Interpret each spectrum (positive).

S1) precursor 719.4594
148.9984 (14, C2H7NaO4P+), 170.9801 (6), 299.1961 (6), 301.2105 (8), 441.2397 (11), 442.2402 (3), 443.2605 (4, C23H40O6P+), 463.2210 (12, C23H37NaO6P+), 465.2346 (5), 549.4919 (3, C35H65O4+ (loss of C4H4NaO4P)), 573.4888 (4), 575.5089 (3, C37H67O4+ (loss of C2H2NaO4P)), 593.4504 (4), 595.4749 (6, C37H64NaO4+ (loss of C2H5O4P)), 596.4715 (3), 597.4923 (3), 717.4478 (3), 719.4602 (100, precursor)
Result: C39H69NaO8P+; most likely C39H69O8P as [M+Na]+. No structure assigned. Likely class: Glycerophospholipids. This scan alone may not settle the call. RT = 710 s

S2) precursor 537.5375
254.2480 (2), 281.2957 (17, C18H37N2+), 282.2024 (3), 282.2802 (100, C18H36NO+), 283.2842 (26), 299.3057 (22, C18H39N2O+), 300.3101 (12), 381.7955 (2), 426.7906 (3), 537.5362 (5, precursor)
Result: Tentatively N-[2-(hexadecanoylamino)ethyl]hexadecanamide, CCCCCCCCCCCCCCCC(=O)NCCNC(=O)CCCCCCCCCCCCCCC or a related isomer (C34H68N2O2, [M+H]+). Likely class: Fatty Acyls. RT = 716 s.
Ranked candidates for C34H68N2O2 [M+H]+: N-[2-(hexadecanoylamino)ethyl]hexadecanamide, CCCCCCCCCCCCCCCC(=O)NCCNC(=O)CCCCCCCCCCCCCCC: 0.68; other: 0.32

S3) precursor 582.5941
281.2957 (24, C18H37N2+), 282.2799 (100, C18H36NO+), 283.2834 (21), 299.3069 (49, C18H39N2O+), 300.3116 (12), 537.5352 (20, C34H69N2O2+ (loss of C2H7N)), 538.5398 (8)
Result: [M+NH4]+ of C36H72N2O2; probably N-[2-(hexadecanoylamino)ethyl]octadecanamide, CCCCCCCCCCCCCCCCCC(=O)NCCNC(=O)CCCCCCCCCCCCCCC or a near isomer. RT = 719 s.
Ranked candidates for C36H72N2O2 [M+NH4]+: N-[2-(hexadecanoylamino)ethyl]octadecanamide, CCCCCCCCCCCCCCCCCC(=O)NCCNC(=O)CCCCCCCCCCCCCCC: 0.72; other: 0.28

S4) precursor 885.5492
547.1663 (2), 547.2354 (71, C33H31N4O4+), 548.2375 (23), 549.2377 (4), 575.2645 (3), 579.2608 (6, C34H35N4O5+), 580.2495 (3), 606.2500 (29, C35H34N4O6+•), 607.2557 (100, C35H35N4O6+), 608.2591 (33), 609.2611 (5), 857.5721 (3), 858.5695 (3), 885.5500 (55, precursor)
Result: C55H73N4O6+; most likely C55H72N4O6 as [M+H]+. No structure assigned. Likely class: Tetrapyrroles and derivatives. RT = 771 s.
Ranked candidates for C55H72N4O6 [M+H]+: C=CC1=C(C)C2=NC1=CC1=NC(=C(CC)C1=CO)C=c1[nH]c3c(c1C)C(=O)C(C(=O)OC)C=3C1=NC(=C2)C(C)C1CCC(=O)OCC=C(C)CCCC(C)CCCC(C)CCCC(C)C: 0.30; C=CC1=C(C)C2=NC1=CC1=NC(=CC3=NC4=C(C5=NC(=C2)C(C)C5CCC(=O)OCC=C(C)CCCC(C)CCCC(C)CCCC(C)C)C(O)(C(=O)OC)C(=O)C4=C3C)C(CC)=C1C: 0.07; C=CC1=C2C=C3N=C(C=c4[nH]c5c(c4C)C(=O)C(C(=O)OC)C=5C4=NC(=CC(=N2)C1=CO)C(C)C4CCC(=O)OCC=C(C)CCCC(C)CCCC(C)CCCC(C)C)C(CC)=C3C: 0.04; other: 0.59

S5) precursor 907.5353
553.2236 (100), 554.2256 (37), 555.2277 (7), 597.2105 (8, C34H30N4NaO5+), 598.2226 (3), 628.2288 (3), 629.2374 (58, C35H34N4NaO6+), 630.2428 (23), 631.2383 (7), 907.5332 (40, precursor)
Result: Tentative composition C55H72N4NaO6+. RT = 771 s.
Ranked candidates for C55H72N4O6 [M+Na]+: Pheophytin-b, C=Cc1c(C)c2cc3nc(c4c5[nH]c(cc6nc(cc1[nH]2)C(C=O)=C6CC)c(C)c5C(=O)C4C(=O)OC)C(CCC(=O)OCC=C(C)CCCC(C)CCCC(C)CCCC(C)C)C3C: 0.12; other: 0.88

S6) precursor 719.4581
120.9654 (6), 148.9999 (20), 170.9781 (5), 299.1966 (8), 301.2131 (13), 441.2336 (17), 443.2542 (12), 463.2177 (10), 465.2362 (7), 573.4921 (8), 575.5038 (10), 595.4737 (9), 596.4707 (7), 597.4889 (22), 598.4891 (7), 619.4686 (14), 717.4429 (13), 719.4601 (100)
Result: Tentative composition C39H69NaO8P+. This scan alone may not settle the call. RT = 779 s

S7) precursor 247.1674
83.0579 (2), 107.0598 (7, C6H7N2+ (loss of C6H12N4)), 124.0869 (100, C6H10N3+ (loss of C6H9N3)), 125.0912 (7), 148.0878 (18, C8H10N3+ (loss of C4H9N3)), 149.0919 (2), 165.1134 (10, C8H13N4+ (loss of C4H6N2))
Result: Tentative composition C12H19N6+. RT = 791 s

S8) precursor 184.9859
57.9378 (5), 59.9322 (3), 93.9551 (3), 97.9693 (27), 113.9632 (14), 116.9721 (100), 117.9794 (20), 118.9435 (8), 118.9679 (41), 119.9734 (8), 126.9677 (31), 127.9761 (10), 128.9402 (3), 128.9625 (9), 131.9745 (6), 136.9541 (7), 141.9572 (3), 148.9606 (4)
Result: Likely inorganic or metal-containing ion. RT = 795 s

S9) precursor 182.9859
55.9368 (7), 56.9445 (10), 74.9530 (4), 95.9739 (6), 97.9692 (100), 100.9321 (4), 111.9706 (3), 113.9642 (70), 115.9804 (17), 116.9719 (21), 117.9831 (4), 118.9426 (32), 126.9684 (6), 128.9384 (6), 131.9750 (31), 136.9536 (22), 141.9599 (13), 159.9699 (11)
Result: Likely inorganic or metal-containing ion. RT = 801 s

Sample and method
Source given for the study: food metagenome
MS platform: maXis
This injection: method: dilution 1x; material: escarole
Study: GFOP - subsets - Qemistree
Tags: food, global foodomics
